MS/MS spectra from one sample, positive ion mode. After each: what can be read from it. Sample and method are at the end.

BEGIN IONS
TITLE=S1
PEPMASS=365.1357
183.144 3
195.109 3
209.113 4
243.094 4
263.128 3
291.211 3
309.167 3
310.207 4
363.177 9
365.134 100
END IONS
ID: Ion formula C20H22NaO5+; adduct and structure open. Another ion of the same compound would help confirm this. RT 196 s.

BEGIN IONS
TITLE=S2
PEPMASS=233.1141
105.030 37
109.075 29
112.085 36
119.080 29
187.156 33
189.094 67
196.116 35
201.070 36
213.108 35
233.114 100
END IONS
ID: Ion formula C12H18NaO3+; adduct and structure open. Another ion of the same compound would help confirm this. RT 192 s.

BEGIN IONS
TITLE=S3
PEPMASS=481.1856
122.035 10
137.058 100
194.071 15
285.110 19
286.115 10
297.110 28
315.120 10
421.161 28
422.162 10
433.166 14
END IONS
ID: Best ion formula, uncertain: C27H29O8+. A better scan would help confirm this. RT 180 s.
Peak assignments: 137.058: C8H9O2+; 285.110: C17H17O4+ (loss of C10H12O4); 297.110: C18H17O4+ (loss of C9H12O4); 315.120: C18H19O5+ (loss of C9H10O3); 421.161: C25H25O6+ (loss of C2H4O2); 433.166: C26H25O6+ (loss of CH4O2)

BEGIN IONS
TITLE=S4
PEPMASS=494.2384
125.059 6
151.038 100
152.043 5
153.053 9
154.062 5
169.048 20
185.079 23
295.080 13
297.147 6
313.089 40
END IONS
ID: [M+NH4]+ of C25H32O9; a weak lead is O=C(CCc1ccc(O)cc1)CC(CCc1ccc(O)cc1)OC1OC(CO)C(O)C(O)C1O or something close to it. A better scan would help confirm this. RT 196 s.
Structure candidates for C25H32O9 [M+NH4]+, most likely first: O=C(CCc1ccc(O)cc1)CC(CCc1ccc(O)cc1)OC1OC(CO)C(O)C(O)C1O (0.31); O=C(CCc1ccc(O)cc1)CC(CCc1ccc(O)cc1)OCC1OC(O)C(O)C(O)C1O (0.06); none of these (0.63)
Peak assignments: 125.059: C7H9O2+; 151.038: C8H7O3+; 153.053: C8H9O3+; 169.048: C8H9O4+; 185.079: C9H13O4+; 295.080: C14H15O7+ (loss of C11H21NO2); 297.147: C19H21O3+ (loss of C6H15NO6); 313.089: C14H17O8+ (loss of C11H19NO)

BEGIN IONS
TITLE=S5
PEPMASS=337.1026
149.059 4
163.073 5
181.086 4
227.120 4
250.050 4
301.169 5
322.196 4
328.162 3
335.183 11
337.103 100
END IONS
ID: Best ion formula, uncertain: C18H18NaO5+. Another ion of the same compound would help confirm this. RT 189 s.

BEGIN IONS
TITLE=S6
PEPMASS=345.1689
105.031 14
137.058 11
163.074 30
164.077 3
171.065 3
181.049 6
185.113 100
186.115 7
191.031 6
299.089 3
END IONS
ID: Best ion formula, uncertain: C20H25O5+. A better scan would help confirm this. Some main peaks are unassigned, so the spectrum may be mixed. RT 176 s.

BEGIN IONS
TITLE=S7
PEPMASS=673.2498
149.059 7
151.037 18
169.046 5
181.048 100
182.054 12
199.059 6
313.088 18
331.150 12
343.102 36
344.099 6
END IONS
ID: C34H41O14+; most likely C34H40O14 as [M+H]+. No structure assigned. RT 207 s.
Peak assignments: 149.059: C9H9O2+; 151.037: C8H7O3+; 181.048: C9H9O4+; 199.059: C9H11O5+; 343.102: C15H19O9+

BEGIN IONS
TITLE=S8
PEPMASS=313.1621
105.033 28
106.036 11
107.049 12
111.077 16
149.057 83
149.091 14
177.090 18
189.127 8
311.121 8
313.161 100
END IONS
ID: C14H26NaO6+; most likely C14H26O6 as [M+Na]+. No structure assigned. Likely class: Fatty Acyls. Another ion of the same compound would help confirm this. RT 204 s.
Peak assignments: 105.033: C7H5O+; 107.049: C7H7O+; 111.077: C5H12NaO+; 189.127: C13H17O+ (loss of CH9NaO5); 313.161: precursor

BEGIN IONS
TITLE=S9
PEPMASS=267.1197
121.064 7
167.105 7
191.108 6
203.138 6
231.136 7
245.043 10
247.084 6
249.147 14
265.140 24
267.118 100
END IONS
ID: Best ion formula, uncertain: C14H19O5+. A better scan would help confirm this. RT 197 s.

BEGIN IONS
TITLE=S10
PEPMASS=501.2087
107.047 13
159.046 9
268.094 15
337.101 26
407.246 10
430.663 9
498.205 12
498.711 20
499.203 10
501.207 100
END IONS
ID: Best ion formula, uncertain: C25H34NaO9+. Another ion of the same compound would help confirm this. RT 187 s.

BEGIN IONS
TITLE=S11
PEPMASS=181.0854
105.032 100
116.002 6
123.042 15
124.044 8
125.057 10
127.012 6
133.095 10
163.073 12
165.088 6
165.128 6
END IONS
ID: Best ion formula, uncertain: C10H13O3+. RT 202 s.
Structure candidates for C10H12O3 [M+H]+, most likely first: 2-hydroxypropyl benzoate, CC(O)COC(=O)c1ccccc1 (0.09); 1-hydroxypropan-2-yl benzoate, CC(CO)OC(=O)c1ccccc1 (0.03); none of these (0.88)
Peak assignments: 105.032: C7H5O+ (loss of C3H8O2); 123.042: C7H7O2+ (loss of C3H6O); 163.073: C10H11O2+ (loss of H2O)

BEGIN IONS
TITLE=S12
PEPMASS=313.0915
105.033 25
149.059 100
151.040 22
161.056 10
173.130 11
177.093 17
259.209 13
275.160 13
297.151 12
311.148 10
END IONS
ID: Best ion formula, uncertain: C14H17O8+. The call may need more than this one scan. RT 196 s.
Peak assignments: 105.033: C7H5O+; 149.059: C9H9O2+ (loss of C5H8O6)

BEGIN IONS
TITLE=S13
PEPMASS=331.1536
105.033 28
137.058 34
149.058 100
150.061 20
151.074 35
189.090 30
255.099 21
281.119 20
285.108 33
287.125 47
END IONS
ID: C19H23O5+; most likely C19H22O5 as [M+H]+. No structure assigned. RT 200 s.
Peak assignments: 105.033: C7H5O+; 137.058: C8H9O2+ (loss of C11H14O3); 149.058: C9H9O2+ (loss of C10H14O3); 151.074: C9H11O2+ (loss of C10H12O3); 189.090: C12H13O2+ (loss of C7H10O3); 255.099: C16H15O3+ (loss of C3H8O2); 281.119: C18H17O3+ (loss of CH6O2); 285.108: C17H17O4+ (loss of C2H6O); 287.125: C17H19O4+ (loss of C2H4O)

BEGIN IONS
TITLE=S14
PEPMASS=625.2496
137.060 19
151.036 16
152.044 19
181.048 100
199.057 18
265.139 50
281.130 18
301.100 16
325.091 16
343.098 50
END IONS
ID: Best ion formula, uncertain: C30H41O14+. RT 197 s.
Structure candidates for C30H40O14 [M+H]+, most likely first: COc1cc(C(=O)OCC2OC(OC3CC4(C)COC(C)(C3)C4(O)C=CC(C)=CC(=O)O)C(O)C(O)C2O)cc(OC)c1O (0.29); none of these (0.71)
Peak assignments: 137.060: C8H9O2+; 181.048: C9H9O4+; 265.139: C15H21O4+; 281.130: C22H17+; 301.100: C24H13+; 325.091: C15H17O8+

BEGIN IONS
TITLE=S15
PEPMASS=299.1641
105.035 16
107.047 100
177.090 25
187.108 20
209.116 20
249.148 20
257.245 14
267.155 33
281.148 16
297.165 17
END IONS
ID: Ion formula C19H23O3+; adduct and structure open. RT 186 s.

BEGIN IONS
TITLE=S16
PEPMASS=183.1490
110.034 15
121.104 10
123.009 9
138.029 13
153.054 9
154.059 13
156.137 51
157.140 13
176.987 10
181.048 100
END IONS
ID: Best ion formula, uncertain: C10H19N2O+. A better scan would help confirm this. Some main peaks are unassigned, so the spectrum may be mixed. RT 193 s.

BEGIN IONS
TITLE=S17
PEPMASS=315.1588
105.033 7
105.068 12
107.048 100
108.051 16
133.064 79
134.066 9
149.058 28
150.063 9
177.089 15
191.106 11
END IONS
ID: Likely Platyphyllonol, O=C(CCc1ccc(O)cc1)CC(O)CCc1ccc(O)cc1 or a close isomer (C19H22O4, [M+H]+). Likely class: Diarylheptanoids. RT 190 s.
Structure candidates for C19H22O4 [M+H]+, most likely first: Platyphyllonol, O=C(CCc1ccc(O)cc1)CC(O)CCc1ccc(O)cc1 (0.36); none of these (0.64)
Peak assignments: 105.033: C7H5O+; 105.068: C8H9+; 107.048: C7H7O+; 133.064: C9H9O+ (loss of C10H14O3); 149.058: C9H9O2+ (loss of C10H14O2); 177.089: C11H13O2+ (loss of C8H10O2); 191.106: C12H15O2+ (loss of C7H8O2)

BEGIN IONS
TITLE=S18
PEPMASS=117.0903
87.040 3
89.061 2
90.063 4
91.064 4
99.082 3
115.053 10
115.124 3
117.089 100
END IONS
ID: C6H13O2+; most likely C6H12O2 as [M+H]+. No structure assigned. RT 203 s.

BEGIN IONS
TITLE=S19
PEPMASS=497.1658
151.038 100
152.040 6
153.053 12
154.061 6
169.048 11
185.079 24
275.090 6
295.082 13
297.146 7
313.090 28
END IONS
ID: [M+H]+ of C23H28O12; a weak lead is COc1cc(C(=O)OCC2OC(Oc3cc(OC)c(OC)c(OC)c3)C(O)C(O)C2O)ccc1O or something close to it. Likely class: Tannins. RT 195 s.
Structure candidates for C23H28O12 [M+H]+, most likely first: COc1cc(C(=O)OCC2OC(Oc3cc(OC)c(OC)c(OC)c3)C(O)C(O)C2O)ccc1O (0.50); none of these (0.50)
Peak assignments: 151.038: C8H7O3+; 153.053: C8H9O3+; 169.048: C8H9O4+; 185.079: C9H13O4+; 275.090: C15H15O5+; 295.082: C14H15O7+; 297.146: C19H21O3+; 313.090: C14H17O8+ (loss of C9H12O4)

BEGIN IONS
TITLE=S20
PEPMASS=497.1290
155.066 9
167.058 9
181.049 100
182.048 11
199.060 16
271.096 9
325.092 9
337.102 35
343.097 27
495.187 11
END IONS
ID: Best ion formula, uncertain: C22H25O13+. RT 173 s.
Structure candidates for C22H24O13 [M+H]+, most likely first: COc1cc(C(=O)OCC2OC(Oc3ccc(O)c(C(=O)O)c3)C(O)C(O)C2O)cc(OC)c1O (0.10); COc1cc(C(=O)OCC2OC(Oc3cc(C(=O)O)ccc3O)C(O)C(O)C2O)cc(OC)c1O (0.06); none of these (0.84)
Peak assignments: 181.049: C9H9O4+; 199.060: C9H11O5+; 271.096: C16H15O4+; 325.092: C15H17O8+ (loss of C7H8O5); 337.102: C20H17O5+ (loss of C2H8O8); 343.097: C15H19O9+ (loss of C7H6O4)

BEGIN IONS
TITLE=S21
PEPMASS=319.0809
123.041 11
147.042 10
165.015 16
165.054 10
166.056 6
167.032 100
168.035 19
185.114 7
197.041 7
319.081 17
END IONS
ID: Best ion formula, uncertain: C16H15O7+. A better scan would help confirm this. RT 178 s.
Peak assignments: 147.042: C9H7O2+ (loss of C7H8O5); 165.054: C9H9O3+ (loss of C7H6O4); 167.032: C8H7O4+ (loss of C8H8O3); 197.041: C9H9O5+ (loss of C7H6O2); 319.081: precursor

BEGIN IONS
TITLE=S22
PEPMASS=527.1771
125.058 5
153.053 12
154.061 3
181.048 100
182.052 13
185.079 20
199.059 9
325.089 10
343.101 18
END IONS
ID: [M+H]+ of C24H30O13; a weak lead is COc1cc(C(=O)OCC2OC(Oc3cc(OC)c(OC)c(OC)c3)C(O)C(O)C2O)cc(OC)c1O or something close to it. Likely class: Tannins. RT 193 s.
Structure candidates for C24H30O13 [M+H]+, most likely first: COc1cc(C(=O)OCC2OC(Oc3cc(OC)c(OC)c(OC)c3)C(O)C(O)C2O)cc(OC)c1O (0.12); COc1cc(OC)c(OC2OC(COC(=O)c3cc(OC)c(O)c(OC)c3)C(O)C(O)C2O)c(OC)c1 (in silico) (0.04); none of these (0.84)
Peak assignments: 125.058: C7H9O2+; 153.053: C8H9O3+; 181.048: C9H9O4+; 185.079: C9H13O4+; 199.059: C9H11O5+; 325.089: C15H17O8+; 343.101: C15H19O9+ (loss of C9H12O4)

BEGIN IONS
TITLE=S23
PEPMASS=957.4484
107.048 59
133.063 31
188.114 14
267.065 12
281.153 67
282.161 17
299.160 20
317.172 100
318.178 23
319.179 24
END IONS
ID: Best ion formula, uncertain: C50H69O18+. Another ion of the same compound would help confirm this. RT 187 s.
Peak assignments: 107.048: C7H7O+; 133.063: C9H9O+; 267.065: C16H11O4+; 281.153: C19H21O2+; 299.160: C19H23O3+; 317.172: C19H25O4+

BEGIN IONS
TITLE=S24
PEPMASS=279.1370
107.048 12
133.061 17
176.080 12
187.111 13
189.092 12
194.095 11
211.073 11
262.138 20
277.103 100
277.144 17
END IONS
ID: Ion formula C19H19O2+; adduct and structure open. A better scan would help confirm this. Some main peaks are unassigned, so the spectrum may be mixed. RT 204 s.

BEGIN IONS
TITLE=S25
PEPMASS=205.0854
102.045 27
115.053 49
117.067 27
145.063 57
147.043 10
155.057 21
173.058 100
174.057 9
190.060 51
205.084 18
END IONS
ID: Best ion formula, uncertain: C12H13O3+. RT 181 s.
Peak assignments: 115.053: C9H7+ (loss of C3H6O3); 145.063: C10H9O+ (loss of C2H4O2); 147.043: C9H7O2+ (loss of C3H6O); 173.058: C11H9O2+ (loss of CH4O); 205.084: precursor

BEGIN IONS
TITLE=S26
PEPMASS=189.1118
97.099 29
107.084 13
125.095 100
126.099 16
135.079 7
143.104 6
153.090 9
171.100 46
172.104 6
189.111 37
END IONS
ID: Tentatively Azelaic acid, O=C(O)CCCCCCCC(=O)O (C9H16O4, [M+H]+). Likely class: Fatty Acyls. RT 183 s.
Structure candidates for C9H16O4 [M+H]+, most likely first: Azelaic acid, O=C(O)CCCCCCCC(=O)O (0.67); none of these (0.33)
Peak assignments: 97.099: C7H13+ (loss of C2H4O4); 107.084: C8H11+ (loss of CH6O4); 125.095: C8H13O+ (loss of CH2O2 + H2O); 135.079: C9H11O+ (loss of 3 H2O); 143.104: C8H15O2+ (loss of CH2O2); 153.090: C9H13O2+ (loss of 2 H2O); 171.100: C9H15O3+ (loss of H2O); 189.111: precursor

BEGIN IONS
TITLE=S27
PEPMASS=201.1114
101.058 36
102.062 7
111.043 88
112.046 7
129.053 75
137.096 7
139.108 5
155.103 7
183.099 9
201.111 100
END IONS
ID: Best ion formula, uncertain: C10H17O4+. RT 206 s.
Structure candidates for C10H16O4 [M+H]+, most likely first: 1,6-dioxacyclododecane-7,12-dione, O=C1CCCCC(=O)OCCCCO1 (0.18); 3-methyl-1,5-dioxacycloundecane-6,11-dione, CC1COC(=O)CCCCC(=O)OC1 (0.07); 2,3-dimethyl-1,4-dioxecane-5,10-dione, CC1OC(=O)CCCCC(=O)OC1C (0.04); 2,2-dimethyl-1,4-dioxecane-5,10-dione, CC1(C)COC(=O)CCCCC(=O)O1 (0.04); none of these (0.67)
Peak assignments: 101.058: C5H9O2+ (loss of C5H8O2); 111.043: C6H7O2+ (loss of C4H10O2); 129.053: C6H9O3+ (loss of C4H8O); 137.096: C9H13O+ (loss of CH2O2 + H2O); 183.099: C10H15O3+ (loss of H2O); 201.111: precursor

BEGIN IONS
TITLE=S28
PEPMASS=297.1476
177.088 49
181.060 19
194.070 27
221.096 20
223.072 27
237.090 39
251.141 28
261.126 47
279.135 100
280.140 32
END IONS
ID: Best ion formula, uncertain: C19H21O3+. A better scan would help confirm this. RT 188 s.
Peak assignments: 177.088: C11H13O2+ (loss of C8H8O); 221.096: C16H13O+ (loss of C3H8O2); 223.072: C15H11O2+ (loss of C4H10O); 237.090: C16H13O2+ (loss of C3H8O); 251.141: C18H19O+ (loss of CH2O2); 261.126: C19H17O+ (loss of 2 H2O); 279.135: C19H19O2+ (loss of H2O)

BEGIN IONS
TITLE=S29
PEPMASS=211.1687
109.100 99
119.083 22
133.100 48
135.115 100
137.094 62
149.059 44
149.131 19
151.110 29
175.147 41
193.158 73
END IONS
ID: C13H23O2+; most likely C13H22O2 as [M+H]+. No structure assigned. RT 212 s.
Peak assignments: 109.100: C8H13+ (loss of C5H10O2); 133.100: C10H13+ (loss of C3H10O2); 135.115: C10H15+ (loss of C3H8O2); 137.094: C9H13O+ (loss of C4H10O); 149.131: C11H17+ (loss of C2H6O2); 151.110: C10H15O+ (loss of C3H8O); 175.147: C13H19+ (loss of 2 H2O); 193.158: C13H21O+ (loss of H2O)

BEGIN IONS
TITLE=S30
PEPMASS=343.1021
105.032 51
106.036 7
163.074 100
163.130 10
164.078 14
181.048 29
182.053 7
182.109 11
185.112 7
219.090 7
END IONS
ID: C15H19O9+; most likely C15H20O10 as [M+H-H2O]+. No structure assigned. A better scan would help confirm this. RT 173 s.
Structure candidates for C15H20O10 [M+H-H2O]+, most likely first: COc1cc(C(=O)OCC2OC(O)C(O)C(O)C2O)cc(OC)c1O (0.24); Benzoic acid + 1O, 2MeO, O-Hex, COc1cc(C(=O)OC2OC(CO)C(O)C(O)C2O)cc(OC)c1O (0.07); COc1cc(C(=O)OC2C(O)OC(CO)C(O)C2O)cc(OC)c1O (0.04); COc1cc(C(=O)OC2C(O)C(O)OC(CO)C2O)cc(OC)c1O (in silico) (0.03); none of these (0.62)
Peak assignments: 105.032: C7H5O+; 163.074: C10H11O2+ (loss of C5H8O7); 181.048: C9H9O4+ (loss of C6H10O5)

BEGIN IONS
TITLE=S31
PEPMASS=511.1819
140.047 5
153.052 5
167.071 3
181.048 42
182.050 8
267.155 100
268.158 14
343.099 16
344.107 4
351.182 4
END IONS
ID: C24H31O12+; most likely C24H30O12 as [M+H]+. No structure assigned. RT 175 s.
Peak assignments: 181.048: C9H9O4+; 267.155: C15H23O4+; 343.099: C15H19O9+ (loss of C9H12O3); 351.182: C19H27O6+ (loss of C5H4O6)

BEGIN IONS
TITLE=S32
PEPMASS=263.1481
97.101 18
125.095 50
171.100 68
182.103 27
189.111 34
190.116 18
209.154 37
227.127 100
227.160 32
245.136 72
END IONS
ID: A weak lead: MG 9:1;O2, C12H22O6, [M+H]+. RT 178 s.
Peak assignments: 97.101: C7H13+ (loss of C5H10O6); 125.095: C8H13O+ (loss of C4H10O5); 171.100: C9H15O3+ (loss of C3H8O3); 189.111: C9H17O4+ (loss of C3H6O2); 227.127: C12H19O4+ (loss of 2 H2O); 245.136: C12H21O5+ (loss of H2O)

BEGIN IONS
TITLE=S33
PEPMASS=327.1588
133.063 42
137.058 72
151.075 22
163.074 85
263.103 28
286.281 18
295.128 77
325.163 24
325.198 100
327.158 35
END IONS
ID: Tentatively Secoisolariciresinol, COc1cc(CC(CO)C(CO)Cc2ccc(O)c(OC)c2)ccc1O (C20H26O6, [M+H-2H2O]+). RT 192 s.
Structure candidates, most likely first: Secoisolariciresinol, COc1cc(CC(CO)C(CO)Cc2ccc(O)c(OC)c2)ccc1O as [M+H-2H2O]+ (0.61); 3,4-Divanillyltetrahydrofuran, COc1cc(CC2COCC2Cc2ccc(O)c(OC)c2)ccc1O as [M+H-H2O]+ (0.05); CC=Cc1cc(OC)c2c(c1)C(C)C(c1ccc(O)c(OC)c1)O2 as [M+H]+ (0.04); none of these (0.30)
Peak assignments: 133.063: C9H9O+ (loss of C11H14O3); 137.058: C8H9O2+ (loss of C12H14O2); 151.075: C9H11O2+ (loss of C11H12O2); 163.074: C10H11O2+ (loss of C10H12O2); 263.103: C18H15O2+ (loss of C2H8O2); 295.128: C19H19O3+ (loss of CH4O); 327.158: precursor

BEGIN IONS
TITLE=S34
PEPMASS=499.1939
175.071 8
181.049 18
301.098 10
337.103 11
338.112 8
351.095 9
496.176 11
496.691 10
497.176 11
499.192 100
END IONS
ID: [M+Na]+ of C25H32O9; a weak lead is O=C(CCc1ccc(O)cc1)CC(CCc1ccc(O)cc1)OC1OC(CO)C(O)C(O)C1O or something close to it. Another ion of the same compound would help confirm this. RT 191 s.
Peak assignments: 175.071: C9H12NaO2+; 181.049: C9H9O4+; 337.103: C18H18NaO5+ (loss of C7H14O4); 499.192: precursor

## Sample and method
Source: Homo sapiens
MS platform: maXis
Sample: material: skin swab
Data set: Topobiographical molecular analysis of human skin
